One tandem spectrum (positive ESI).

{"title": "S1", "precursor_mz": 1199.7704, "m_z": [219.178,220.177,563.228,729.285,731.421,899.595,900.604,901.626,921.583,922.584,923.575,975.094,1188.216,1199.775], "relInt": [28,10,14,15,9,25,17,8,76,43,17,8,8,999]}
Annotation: Tentatively Antioxidant 1010, CC(C)(C)c1cc(CCC(=O)OCC(COC(=O)CCc2cc(C(C)(C)C)c(O)c(C(C)(C)C)c2)(COC(=O)CCc2cc(C(C)(C)C)c(O)c(C(C)(C)C)c2)COC(=O)CCc2cc(C(C)(C)C)c(O)c(C(C)(C)C)c2)cc(C(C)(C)C)c1O (C73H108O12, [M+Na]+). RT 6.4 min.

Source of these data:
Listed for the study as a whole: unidentified soil organisms, unidentified plant colonizing microorganisms
MS platform: micrOTOF-Q II
Preparation in this study: Swabs soaked in ethyl acetate used to sample plant surfaces and soil; extracts analysed by LC-MS on a micrOTOF-Q II.
Sample: extract: ethyl acetate
Project: Tomato Plant 3D Swabs with controls
